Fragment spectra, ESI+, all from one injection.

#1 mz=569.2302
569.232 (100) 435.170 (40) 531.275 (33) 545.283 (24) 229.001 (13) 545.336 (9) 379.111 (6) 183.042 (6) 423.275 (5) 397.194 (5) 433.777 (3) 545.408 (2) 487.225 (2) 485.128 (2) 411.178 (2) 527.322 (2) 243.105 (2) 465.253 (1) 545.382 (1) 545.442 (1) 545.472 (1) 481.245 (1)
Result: Tentative composition C33H38KO6+. This ion alone may not settle the call. Elutes at 186 s.

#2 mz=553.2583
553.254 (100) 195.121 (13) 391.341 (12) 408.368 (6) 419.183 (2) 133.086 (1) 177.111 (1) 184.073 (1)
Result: Tentative composition C33H38NaO6+. This ion alone may not settle the call. Elutes at 157 s.

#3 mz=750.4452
750.443 (100)[C44H61N3NaO6+ precursor] 745.488 (11) 219.174 (10)[C15H23O+] 532.276 (2) 728.457 (2) 314.111 (1) 370.172 (1) 163.110 (1)[C9H16NaO+]
Result: Tentative composition C44H61N3NaO6+. Estimated probability 0.67. Elutes at 255 s.
Ranked candidates for C44H61N3O6 [M+Na]+: CC(C)(C)c1cc(Cn2c(=O)n(Cc3cc(C(C)(C)C)c(O)c(C(C)(C)C)c3)c(=O)n(Cc3cc(C(C)(C)C)c(O)c(C(C)(C)C)c3)c2=O)ccc1O, p=43%; other, p=57%

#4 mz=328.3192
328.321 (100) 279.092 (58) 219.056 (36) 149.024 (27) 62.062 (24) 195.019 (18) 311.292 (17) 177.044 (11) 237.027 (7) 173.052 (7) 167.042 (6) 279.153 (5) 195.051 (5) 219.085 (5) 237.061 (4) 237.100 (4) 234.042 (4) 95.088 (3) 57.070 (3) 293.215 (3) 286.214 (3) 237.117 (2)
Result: Tentative composition C20H42NO2+. This scan alone may not settle the call. Much of the strong signal is not assigned to this ion. Elutes at 198 s.

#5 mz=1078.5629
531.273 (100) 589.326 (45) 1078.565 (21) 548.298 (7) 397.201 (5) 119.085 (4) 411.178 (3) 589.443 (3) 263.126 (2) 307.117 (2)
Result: Tentative composition C66H80NO12+. This ion alone may not settle the call. Much of the strong signal is not assigned to this ion. Elutes at 172 s.

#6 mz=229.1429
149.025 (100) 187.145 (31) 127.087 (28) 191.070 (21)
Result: Tentative composition C12H21O4+. May be an in-source fragment. Much of the strong signal is not assigned to this ion. Elutes at 211 s.

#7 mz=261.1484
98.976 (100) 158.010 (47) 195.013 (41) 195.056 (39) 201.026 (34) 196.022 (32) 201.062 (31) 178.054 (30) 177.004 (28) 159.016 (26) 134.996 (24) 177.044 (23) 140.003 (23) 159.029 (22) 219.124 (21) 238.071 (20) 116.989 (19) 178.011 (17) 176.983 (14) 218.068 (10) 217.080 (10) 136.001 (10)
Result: Tentative composition C16H21O3+. This ion alone may not settle the call. Elutes at 305 s.

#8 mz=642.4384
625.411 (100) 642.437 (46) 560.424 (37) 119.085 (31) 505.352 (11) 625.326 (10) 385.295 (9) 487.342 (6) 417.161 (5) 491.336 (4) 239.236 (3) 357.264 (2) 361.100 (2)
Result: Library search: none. Ranked ion formulas (unconfirmed): C38H60NO7+ 0.48. Losses from the precursor: NH3 to 625.411. Fragments with one fitting formula: 119.085 C9H11+. Elutes at 280 s.

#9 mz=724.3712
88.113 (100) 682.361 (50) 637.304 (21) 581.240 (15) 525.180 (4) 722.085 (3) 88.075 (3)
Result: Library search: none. Ranked ion formulas (unconfirmed): C33H58NO16+ 0.16. Losses from the precursor: C2H2O to 682.361. Fragments with one fitting formula: 88.113 C5H14N+. Elutes at 159 s.

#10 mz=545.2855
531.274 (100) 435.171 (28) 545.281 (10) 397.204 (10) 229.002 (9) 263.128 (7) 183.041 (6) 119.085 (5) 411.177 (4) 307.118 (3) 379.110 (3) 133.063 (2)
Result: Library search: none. Ranked ion formulas (unconfirmed): C30H42KN4O3+ 0.41. Elutes at 186 s.

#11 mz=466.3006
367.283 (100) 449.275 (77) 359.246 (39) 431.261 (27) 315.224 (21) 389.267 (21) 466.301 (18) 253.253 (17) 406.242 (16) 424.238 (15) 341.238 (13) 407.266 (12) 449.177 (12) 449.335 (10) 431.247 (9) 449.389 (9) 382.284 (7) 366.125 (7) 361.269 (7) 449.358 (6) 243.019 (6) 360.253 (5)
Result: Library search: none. Ranked ion formulas (unconfirmed): C26H44NO4S+ 0.14. Losses from the precursor: NH3 to 449.275, H2O + NH3 to 431.261. Elutes at 193 s.

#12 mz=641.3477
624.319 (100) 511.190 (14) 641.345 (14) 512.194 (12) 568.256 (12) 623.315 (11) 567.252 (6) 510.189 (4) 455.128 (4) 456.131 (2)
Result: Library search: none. Ranked ion formulas (unconfirmed): C26H54N2NaO14+ 0.16. Losses from the precursor: NH3 to 624.319. Elutes at 287 s.

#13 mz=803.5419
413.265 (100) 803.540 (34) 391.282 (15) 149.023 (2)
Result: Tentative composition C48H76NaO8+. Likely class: Benzene and substituted derivatives. Estimated probability 0.87. Elutes at 249 s.

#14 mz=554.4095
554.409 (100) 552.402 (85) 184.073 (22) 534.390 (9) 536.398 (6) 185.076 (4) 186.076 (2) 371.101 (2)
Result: A weak lead: LPC 20:0, C28H58NO7P, [M+H]+. The selected precursor is its M+2 isotope peak. Estimated probability 0.64. Elutes at 204 s.

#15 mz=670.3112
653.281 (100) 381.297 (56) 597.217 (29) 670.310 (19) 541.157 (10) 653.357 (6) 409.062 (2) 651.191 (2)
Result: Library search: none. Ranked ion formulas (unconfirmed): C32H48NO14+ 0.16; C36H45N3NaO8+ 0.09; C29H52NO14S+ 0.08. Losses from the precursor: NH3 to 653.281. Elutes at 225 s.

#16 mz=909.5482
553.255 (100) 618.376 (31) 618.182 (31) 909.551 (17)[C47H83NaO13P+ precursor] 531.277 (6) 379.280 (6)[C21H40NaO4+] 589.332 (4) 559.162 (4)
Result: A weak lead: PI 38:4, C47H83O13P, [M+Na]+. Estimated probability 0.53. Elutes at 182 s.

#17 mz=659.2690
659.263 (100)[C33H50KO7P2+ precursor] 510.187 (51)[C27H37KO3P2+•] 622.312 (31) 454.124 (23)[C23H29KO3P2+•] 509.182 (22) 453.121 (13) 223.051 (11) 566.251 (10)[C31H45KO3P2+•] 279.114 (8) 280.117 (6) 224.054 (6) 398.062 (4) 272.208 (4) 397.058 (4) 434.156 (3) 336.178 (3) 271.203 (3) 335.175 (3) 433.152 (2) 241.061 (2) 565.249 (2) 215.142 (2)
Result: Tentative composition C33H50KO7P2+. Estimated probability 0.68. Elutes at 284 s.

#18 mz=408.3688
195.122 (100)[C8H19O5+] 391.342 (51)[C22H47O5+] 408.368 (30)[C22H50NO5+ precursor] 133.085 (18) 89.060 (13) 177.112 (4) 151.096 (4)
Result: Tentatively 2-[2-[2-(2-tetradecoxyethoxy)ethoxy]ethoxy]ethanol, CCCCCCCCCCCCCCOCCOCCOCCOCCO or a related isomer (C22H46O5, [M+NH4]+). Estimated probability 0.51. Elutes at 157 s.
Ranked candidates for C22H46O5 [M+NH4]+: 2-[2-[2-(2-tetradecoxyethoxy)ethoxy]ethoxy]ethanol, CCCCCCCCCCCCCCOCCOCCOCCOCCO, p=51%; other, p=49%

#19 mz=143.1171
143.117 (100)[C7H15N2O+ precursor] 59.062 (38) 101.107 (28)[C5H13N2+] 84.081 (22)[C5H10N+] 102.091 (20)[C5H12NO+] 60.044 (12)[C2H6NO+] 125.109 (9) 119.019 (6) 101.035 (4) 101.054 (1) 96.079 (1)
Result: Ion formula C7H15N2O+; adduct and structure open. Estimated probability 0.97. Elutes at 232 s.

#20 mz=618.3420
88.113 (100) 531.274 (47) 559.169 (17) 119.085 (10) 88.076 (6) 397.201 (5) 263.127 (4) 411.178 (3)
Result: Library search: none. Ranked ion formulas (unconfirmed): C37H48NO7+ 0.09; C30H53NO10P+ 0.09. Fragments with one fitting formula: 119.085 C9H11+, 88.113 C5H14N+, 88.076 C4H10NO+. Elutes at 169 s.

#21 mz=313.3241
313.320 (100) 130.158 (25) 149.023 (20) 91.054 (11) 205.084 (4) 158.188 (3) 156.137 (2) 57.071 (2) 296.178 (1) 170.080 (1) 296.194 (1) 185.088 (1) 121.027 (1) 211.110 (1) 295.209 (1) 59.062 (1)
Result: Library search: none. No formula scored well. Fragments with one fitting formula: 91.054 C7H7+, 57.071 C4H9+. Possible markers: 91.054 (benzyl or tropylium). Elutes at 178 s.

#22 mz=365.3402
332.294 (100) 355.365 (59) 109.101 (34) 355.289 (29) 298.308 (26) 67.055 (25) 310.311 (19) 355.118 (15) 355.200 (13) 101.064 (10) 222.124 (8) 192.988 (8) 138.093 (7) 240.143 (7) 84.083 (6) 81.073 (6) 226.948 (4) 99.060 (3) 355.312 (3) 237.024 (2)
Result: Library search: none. No formula scored well. Fragments with one fitting formula: 109.101 C8H13+, 67.055 C5H7+. Elutes at 219 s.

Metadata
Organism: Mus musculus
This injection: material: plasma; treatment: maternal Mediterranean diet plus BPA; time: 10 months
Project: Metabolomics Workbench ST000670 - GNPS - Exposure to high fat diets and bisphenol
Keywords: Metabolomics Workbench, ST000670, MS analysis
